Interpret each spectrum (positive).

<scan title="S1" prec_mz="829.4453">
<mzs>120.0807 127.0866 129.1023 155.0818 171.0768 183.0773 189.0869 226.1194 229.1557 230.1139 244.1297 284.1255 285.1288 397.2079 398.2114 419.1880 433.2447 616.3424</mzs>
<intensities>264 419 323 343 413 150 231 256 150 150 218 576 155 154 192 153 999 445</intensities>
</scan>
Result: Low-mass fragments fit 171.0768 C7H11N2O3+, 155.0818 C7H11N2O2+, 129.1023 C6H13N2O+, 127.0866 C6H11N2O+, 120.0807 C8H10N+. Often a marker: 120.0807 (phenylalanine immonium); isomers are possible. Observed at 3.6 min.

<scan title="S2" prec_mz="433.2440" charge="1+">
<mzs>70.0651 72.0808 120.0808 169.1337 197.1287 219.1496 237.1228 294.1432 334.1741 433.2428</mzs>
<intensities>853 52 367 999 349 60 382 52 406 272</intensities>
<annotation>"C4H8N+" "C4H10N+" "C8H10N+" "C9H17N2O+" "C10H17N2O2+" "C13H19N2O+" "C12H17N2O3+ (loss of C8H17N2NaO2)" "C12H21N3NaO4+ (loss of C8H13NO)" "C15H25N3NaO4+ (loss of C5H9NO)" "C20H34N4NaO5+ (precursor)"</annotation>
</scan>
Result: C20H34N4NaO5+; most likely C20H34N4O5 as [M+Na]+. No structure assigned. A better scan would help confirm this. Observed at 3.6 min.

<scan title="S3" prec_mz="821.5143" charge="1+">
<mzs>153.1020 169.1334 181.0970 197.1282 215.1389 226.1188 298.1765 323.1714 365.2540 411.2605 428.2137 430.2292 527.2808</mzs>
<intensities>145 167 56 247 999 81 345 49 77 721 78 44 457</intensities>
<annotation>"C8H13N2O+" "C9H17N2O+" "C9H13N2O2+" "C10H17N2O2+" "C10H19N2O3+" "C10H16N3O3+" "" "" "" "" "" "" ""</annotation>
</scan>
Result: C40H69N8O10+; most likely C20H34N4O5 as [2M+H]+. No structure assigned. Another ion of the same compound would help confirm this. Observed at 3.6 min.

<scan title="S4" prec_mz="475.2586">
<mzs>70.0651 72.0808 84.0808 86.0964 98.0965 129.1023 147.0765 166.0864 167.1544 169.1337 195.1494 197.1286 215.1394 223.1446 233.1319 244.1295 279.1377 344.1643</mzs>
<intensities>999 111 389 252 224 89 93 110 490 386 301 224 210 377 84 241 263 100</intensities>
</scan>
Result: Formula candidates: C21H39N4O6S+, score 0.10. Low-mass fragments fit 169.1337 C9H17N2O+, 167.1544 C10H19N2+, 147.0765 C5H11N2O3+, 129.1023 C6H13N2O+, 98.0965 C6H12N+, 86.0964 C5H12N+, 84.0808 C5H10N+, 72.0808 C4H10N+, 70.0651 C4H8N+. Often a marker: 86.0964 (leucine or isoleucine immonium), 84.0808 (lysine or pipecolate immonium), 70.0651 (proline immonium); isomers are possible. Observed at 3.7 min.

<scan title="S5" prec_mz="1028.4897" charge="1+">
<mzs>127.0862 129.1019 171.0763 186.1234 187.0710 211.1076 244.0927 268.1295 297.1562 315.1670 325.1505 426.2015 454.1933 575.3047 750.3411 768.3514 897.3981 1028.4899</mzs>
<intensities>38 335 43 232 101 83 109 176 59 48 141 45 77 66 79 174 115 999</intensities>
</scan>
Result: Low-mass fragments fit 171.0763 C7H11N2O3+. Observed at 3.7 min.

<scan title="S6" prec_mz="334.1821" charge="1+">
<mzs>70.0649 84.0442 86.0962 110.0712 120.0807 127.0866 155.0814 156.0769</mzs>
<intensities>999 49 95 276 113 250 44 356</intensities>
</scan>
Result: Low-mass fragments fit 127.0866 C6H11N2O+, 120.0807 C8H10N+, 110.0712 C5H8N3+, 86.0962 C5H12N+, 70.0649 C4H8N+. Often a marker: 110.0712 (histidine immonium), 70.0649 (proline immonium); isomers are possible. Observed at 3.7 min.

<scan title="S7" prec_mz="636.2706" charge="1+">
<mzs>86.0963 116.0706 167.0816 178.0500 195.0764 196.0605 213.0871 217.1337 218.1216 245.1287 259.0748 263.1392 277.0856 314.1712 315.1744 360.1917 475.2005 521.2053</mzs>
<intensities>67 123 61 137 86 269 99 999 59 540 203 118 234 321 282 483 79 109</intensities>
<annotation>"C5H12N+" "C5H10NO2+" "C8H11N2O2+" "C9H8NO3+" "C9H11N2O3+" "C9H10NO4+" "C9H13N2O4+" "C13H17N2O+" "C10H20NO2S+" "C14H17N2O2+" "" "C14H19N2O3+" "" "C14H24N3O5+" "" "" "" ""</annotation>
</scan>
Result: C29H42N5O9S+; most likely C29H41N5O9S as [M+H]+. No structure assigned. Class: Polypeptides. Observed at 3.7 min.

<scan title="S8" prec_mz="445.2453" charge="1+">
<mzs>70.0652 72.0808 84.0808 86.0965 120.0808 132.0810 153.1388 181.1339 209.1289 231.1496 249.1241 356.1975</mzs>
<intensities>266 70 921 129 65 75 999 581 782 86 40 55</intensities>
<annotation>"C4H8N+" "C4H10N+" "C5H10N+" "C5H12N+" "C8H10N+" "C9H10N+" "C9H17N2+" "C10H17N2O+" "C11H17N2O2+" "C14H19N2O+" "C13H17N2O3+ (loss of C10H16N2O2)" "C20H26N3O3+ (loss of C3H7NO2)"</annotation>
</scan>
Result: C23H33N4O5+; most likely C23H32N4O5 as [M+H]+. No structure assigned. Observed at 3.8 min.

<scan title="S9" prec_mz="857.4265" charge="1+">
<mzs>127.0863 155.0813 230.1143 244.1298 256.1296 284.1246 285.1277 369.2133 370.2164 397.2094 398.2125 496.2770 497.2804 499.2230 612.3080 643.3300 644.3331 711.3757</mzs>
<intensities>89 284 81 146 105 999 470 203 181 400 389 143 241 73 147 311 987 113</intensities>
<annotation>"C6H11N2O+" "C7H11N2O2+" "" "" "" "" "" "" "C26H28NO+" "" "" "" "" "" "C24H46N5O13+" "" "C25H50N5O14+" "C29H55N6O14+ (loss of C8H6N2O)"</annotation>
</scan>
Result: C37H61N8O15+; most likely C37H60N8O15 as [M+H]+. No structure assigned. A better scan would help confirm this. Observed at 3.8 min.

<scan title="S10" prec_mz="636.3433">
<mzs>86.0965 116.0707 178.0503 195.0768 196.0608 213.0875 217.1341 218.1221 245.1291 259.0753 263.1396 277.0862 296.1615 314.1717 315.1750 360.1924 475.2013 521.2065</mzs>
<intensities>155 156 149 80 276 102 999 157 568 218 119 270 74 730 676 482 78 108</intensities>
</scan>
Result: C30H47N6O9+; most likely C30H46N6O9 as [M+H]+. No structure assigned. What was isolated is the M+1 isotope of that ion. Observed at 3.8 min.

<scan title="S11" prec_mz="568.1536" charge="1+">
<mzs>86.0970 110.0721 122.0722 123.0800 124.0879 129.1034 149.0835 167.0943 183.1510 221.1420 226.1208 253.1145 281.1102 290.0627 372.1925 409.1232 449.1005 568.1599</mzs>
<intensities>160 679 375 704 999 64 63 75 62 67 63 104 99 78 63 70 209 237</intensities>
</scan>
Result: Formula candidates: C20H31N3O14P+, score 0.14. Low-mass fragments fit 86.0970 C5H12N+. Often a marker: 86.0970 (leucine or isoleucine immonium); isomers are possible. Observed at 3.8 min.

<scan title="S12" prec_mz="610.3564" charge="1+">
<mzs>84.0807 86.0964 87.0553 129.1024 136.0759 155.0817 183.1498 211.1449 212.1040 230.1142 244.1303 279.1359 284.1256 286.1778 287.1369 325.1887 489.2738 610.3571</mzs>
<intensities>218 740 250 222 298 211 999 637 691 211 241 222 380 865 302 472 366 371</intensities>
<annotation>"C5H10N+" "C5H12N+" "C3H7N2O+" "C6H13N2O+" "C8H10NO+" "C7H11N2O2+" "C10H19N2O+" "C11H19N2O2+" "C9H14N3O3+" "" "" "C15H15N6+" "C13H14N7O+" "C14H20N7+" "" "" "" "C28H48N7O8+ (precursor)"</annotation>
</scan>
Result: C28H48N7O8+; most likely C28H47N7O8 as [M+H]+. No structure assigned. Observed at 3.8 min.

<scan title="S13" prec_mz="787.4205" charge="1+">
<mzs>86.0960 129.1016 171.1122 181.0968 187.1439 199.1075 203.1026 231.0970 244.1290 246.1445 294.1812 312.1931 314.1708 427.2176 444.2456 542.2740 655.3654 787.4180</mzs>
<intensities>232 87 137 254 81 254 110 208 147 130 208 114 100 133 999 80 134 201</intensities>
<annotation>"C5H12N+" "C6H13N2O+" "C8H15N2O2+" "C9H13N2O2+" "C9H19N2O2+" "C9H15N2O3+" "C8H15N2O4+" "C9H15N2O5+" "C10H18N3O4+" "C10H20N3O4+" "C15H24N3O3+" "" "C14H24N3O5+" "" "" "" "" "C34H59N8O13+ (precursor)"</annotation>
</scan>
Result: C34H59N8O13+; most likely C34H58N8O13 as [M+H]+. No structure assigned. Observed at 3.8 min.

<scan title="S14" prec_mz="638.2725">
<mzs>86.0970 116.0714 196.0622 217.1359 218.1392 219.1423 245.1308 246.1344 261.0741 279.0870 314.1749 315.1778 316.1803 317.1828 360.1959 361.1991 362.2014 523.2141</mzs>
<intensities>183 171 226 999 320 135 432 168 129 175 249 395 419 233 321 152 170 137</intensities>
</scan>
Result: Low-mass fragments fit 116.0714 C5H10NO2+, 86.0970 C5H12N+. Often a marker: 86.0970 (leucine or isoleucine immonium); isomers are possible. Observed at 3.8 min.

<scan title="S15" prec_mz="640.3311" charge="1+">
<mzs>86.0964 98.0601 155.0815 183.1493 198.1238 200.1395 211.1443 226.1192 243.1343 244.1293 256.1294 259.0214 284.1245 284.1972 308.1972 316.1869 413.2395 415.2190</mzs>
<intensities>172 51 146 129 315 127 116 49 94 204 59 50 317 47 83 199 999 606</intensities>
<annotation>"C5H12N+" "C5H8NO+" "C7H11N2O2+" "C10H19N2O+" "C9H16N3O2+" "C9H18N3O2+" "C11H19N2O2+" "C10H16N3O3+" "C11H19N2O4+" "C10H18N3O4+" "C11H18N3O4+" "" "" "C14H26N3O3+" "C16H26N3O3+" "" "" "C18H31N4O7+"</annotation>
</scan>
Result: Tentative composition C28H46N7O10+. Observed at 3.8 min.

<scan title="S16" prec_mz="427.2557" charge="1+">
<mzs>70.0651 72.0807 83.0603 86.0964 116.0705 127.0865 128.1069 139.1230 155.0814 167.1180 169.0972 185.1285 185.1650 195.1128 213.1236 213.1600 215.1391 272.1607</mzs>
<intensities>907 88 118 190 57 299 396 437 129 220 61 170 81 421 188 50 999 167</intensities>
<annotation>"C4H8N+" "C4H10N+" "C4H7N2+" "C5H12N+" "C5H10NO2+" "C6H11N2O+" "C7H14NO+" "C8H15N2+" "C7H11N2O2+" "C9H15N2O+" "C8H13N2O2+" "C9H17N2O2+" "C10H21N2O+" "C10H15N2O2+" "C10H17N2O3+" "C11H21N2O2+" "C10H19N2O3+" "C12H22N3O4+ (loss of C8H13NO2)"</annotation>
</scan>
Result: C20H35N4O6+; most likely C20H34N4O6 as [M+H]+. No structure assigned. Class: Polypeptides. Observed at 3.8 min.
Ranked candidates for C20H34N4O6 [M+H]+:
  CC(=O)NC(CC(C)C)C(=O)NCC(=O)N1CCCC1C(=O)NC(C(=O)O)C(C)C (in silico) (12%)
  something else (88%)

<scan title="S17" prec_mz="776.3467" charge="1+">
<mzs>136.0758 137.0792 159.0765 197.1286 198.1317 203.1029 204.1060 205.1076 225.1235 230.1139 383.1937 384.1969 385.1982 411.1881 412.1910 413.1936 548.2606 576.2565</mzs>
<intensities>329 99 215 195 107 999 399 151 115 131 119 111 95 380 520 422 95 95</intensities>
<annotation>"C8H10NO+" "" "C6H11N2O3+" "C10H17N2O2+" "" "C8H15N2O4+" "" "" "C11H17N2O3+" "C9H16N3O4+" "C17H27N4O6+" "" "" "" "" "" "" "C28H38N3O10+"</annotation>
</scan>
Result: C35H50N7O13+; most likely C35H49N7O13 as [M+H]+. No structure assigned. Observed at 3.8 min.

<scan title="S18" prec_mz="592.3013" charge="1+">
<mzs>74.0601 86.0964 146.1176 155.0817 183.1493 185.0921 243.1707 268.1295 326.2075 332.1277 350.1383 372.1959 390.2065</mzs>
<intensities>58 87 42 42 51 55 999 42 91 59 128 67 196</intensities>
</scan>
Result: Low-mass fragments fit 86.0964 C5H12N+, 74.0601 C3H8NO+. Observed at 3.9 min.

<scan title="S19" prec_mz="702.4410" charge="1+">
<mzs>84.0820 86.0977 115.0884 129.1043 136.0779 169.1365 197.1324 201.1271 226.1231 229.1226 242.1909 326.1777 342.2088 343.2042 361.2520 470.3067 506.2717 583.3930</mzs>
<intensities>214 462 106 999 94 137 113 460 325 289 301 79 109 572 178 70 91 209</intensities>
<annotation>"" "" "" "" "" "" "C15H17+" "C14H17O+" "C15H16NO+" "C15H17O2+" "C17H24N+" "C9H24N7O6+" "C10H28N7O6+" "C23H25N3+•" "C26H33O+" "" "C22H40N3O10+ (loss of C10H20N4)" ""</annotation>
</scan>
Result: Tentative composition C32H60N7O10+. Observed at 3.9 min.
Ranked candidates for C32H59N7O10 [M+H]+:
  CC(C)CC(NC(=O)C(CCCCN)NC(=O)C(CC(C)C)NC(=O)C(NC(=O)C(CC(C)C)NC(=O)C(N)CC(=O)O)C(C)O)C(=O)O (9%)
  CCC(C)C(NC(=O)C(NC(=O)C(NC(=O)C(N)CCCCN)C(C)O)C(C)C)C(=O)NC(C(=O)NC(CCC(=O)O)C(=O)O)C(C)CC (4%)
  something else (87%)

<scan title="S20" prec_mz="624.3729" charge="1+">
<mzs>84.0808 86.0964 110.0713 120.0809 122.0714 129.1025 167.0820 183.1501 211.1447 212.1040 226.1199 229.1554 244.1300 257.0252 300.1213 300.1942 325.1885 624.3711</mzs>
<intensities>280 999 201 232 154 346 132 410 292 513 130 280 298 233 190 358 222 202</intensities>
<annotation>"C5H10N+" "C5H12N+" "C5H8N3+" "C8H10N+" "C6H8N3+" "C6H13N2O+" "C8H11N2O2+" "C10H19N2O+" "C11H19N2O2+" "C9H14N3O3+" "C12H18O4+•" "C11H21N2O3+" "" "" "C13H14N7O2+" "C15H22N7+" "" "C29H50N7O8+ (precursor)"</annotation>
</scan>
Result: C29H50N7O8+; most likely C29H49N7O8 as [M+H]+. No structure assigned. Class: Polypeptides. A better scan would help confirm this. Observed at 3.9 min.

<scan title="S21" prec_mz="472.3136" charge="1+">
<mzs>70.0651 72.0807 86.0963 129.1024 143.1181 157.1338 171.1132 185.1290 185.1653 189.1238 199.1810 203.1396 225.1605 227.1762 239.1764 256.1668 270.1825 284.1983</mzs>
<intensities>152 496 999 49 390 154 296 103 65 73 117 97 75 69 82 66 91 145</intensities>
<annotation>"C4H8N+" "C4H10N+" "C5H12N+" "C6H13N2O+" "C7H15N2O+" "C8H17N2O+" "C8H15N2O2+" "C9H17N2O2+" "C10H21N2O+" "C8H17N2O3+" "C11H23N2O+" "C9H19N2O3+" "C12H21N2O2+" "C12H23N2O2+" "C13H23N2O2+" "" "" ""</annotation>
</scan>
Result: C22H42N5O6+; most likely C22H41N5O6 as [M+H]+. No structure assigned. Class: Carboxylic acids and derivatives. Observed at 3.9 min.
Ranked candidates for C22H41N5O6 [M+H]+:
  CC(C)CC(NC(=O)C(NC(=O)C(C)NC(=O)C(N)C(C)C)C(C)C)C(=O)NC(C)C(=O)O (in silico) (11%)
  something else (89%)

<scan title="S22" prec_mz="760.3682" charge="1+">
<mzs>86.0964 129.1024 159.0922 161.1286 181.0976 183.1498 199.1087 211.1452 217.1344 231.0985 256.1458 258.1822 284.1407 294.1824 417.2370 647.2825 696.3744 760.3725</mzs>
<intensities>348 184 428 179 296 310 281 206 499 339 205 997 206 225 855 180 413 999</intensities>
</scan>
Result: Low-mass fragments fit 161.1286 C7H17N2O2+, 159.0922 C10H11N2+, 129.1024 C6H13N2O+, 86.0964 C5H12N+. Often a marker: 159.0922 (tryptophan immonium), 86.0964 (leucine or isoleucine immonium); isomers are possible. Observed at 3.9 min.

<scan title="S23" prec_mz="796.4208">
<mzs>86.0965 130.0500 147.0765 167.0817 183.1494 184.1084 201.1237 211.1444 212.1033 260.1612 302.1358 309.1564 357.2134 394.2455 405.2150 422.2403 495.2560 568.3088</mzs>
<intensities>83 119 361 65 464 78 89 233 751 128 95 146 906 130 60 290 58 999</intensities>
<annotation>"C5H12N+" "C5H8NO3+" "C5H11N2O3+" "C8H11N2O2+" "C10H19N2O+" "C8H14N3O2+" "C9H17N2O3+" "C11H19N2O2+" "C9H14N3O3+" "" "" "" "" "" "" "" "" ""</annotation>
</scan>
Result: Tentative composition C35H58N9O12+. Another ion of the same compound would help confirm this. Observed at 3.9 min.

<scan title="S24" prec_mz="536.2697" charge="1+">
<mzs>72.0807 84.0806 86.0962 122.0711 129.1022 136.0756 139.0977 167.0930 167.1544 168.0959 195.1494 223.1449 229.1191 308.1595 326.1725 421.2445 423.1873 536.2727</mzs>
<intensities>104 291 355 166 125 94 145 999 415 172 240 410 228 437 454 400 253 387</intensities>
<annotation>"C4H10N+" "C5H10N+" "C5H12N+" "C6H8N3+" "C6H13N2O+" "C8H10NO+" "C6H11N4+" "C7H11N4O+" "C10H19N2+" "" "C11H19N2O+" "" "" "" "" "C21H33N4O5+ (loss of C2H6NNaO3)" "" "C23H39N5NaO8+ (precursor)"</annotation>
</scan>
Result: C23H39N5NaO8+; most likely C23H39N5O8 as [M+Na]+. No structure assigned. Another ion of the same compound would help confirm this. Observed at 3.9 min.

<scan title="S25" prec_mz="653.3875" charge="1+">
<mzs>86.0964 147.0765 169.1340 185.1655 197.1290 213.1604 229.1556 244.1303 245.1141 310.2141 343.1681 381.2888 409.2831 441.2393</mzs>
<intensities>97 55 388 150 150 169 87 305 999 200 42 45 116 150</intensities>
<annotation>"C5H12N+" "C5H11N2O3+" "C9H17N2O+" "C10H21N2O+" "C10H17N2O2+" "C11H21N2O2+" "C11H21N2O3+" "" "" "" "" "" "" ""</annotation>
</scan>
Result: Tentatively CC(C)CC(NC(=O)C(N)C(C)C)C(=O)N1CCCC1C(=O)NC(C(=O)N1CCCC1C(=O)NC(CCC(=O)O)C(=O)O)C(C)C or a related isomer (C31H52N6O9, [M+H]+). Observed at 3.9 min.
Ranked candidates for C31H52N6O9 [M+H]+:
  CC(C)CC(NC(=O)C(N)C(C)C)C(=O)N1CCCC1C(=O)NC(C(=O)N1CCCC1C(=O)NC(CCC(=O)O)C(=O)O)C(C)C (54%)
  something else (46%)

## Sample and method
Sample origin: Escherichia coli
Instrument: Orbitrap ID-X
Preparation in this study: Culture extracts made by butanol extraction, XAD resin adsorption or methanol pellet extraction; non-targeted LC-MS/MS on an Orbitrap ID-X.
Study design: Lasso peptide biosynthetic gene clusters were expressed in heterologous hosts (Burkholderia, Escherichia coli, Streptomyces coelicolor). Cultures were grown in different media and extracted with several methods, with empty-vector strains as controls.
Extract: XAD resin
Method: Orbitrap ID-X LC-MS/MS
Dataset: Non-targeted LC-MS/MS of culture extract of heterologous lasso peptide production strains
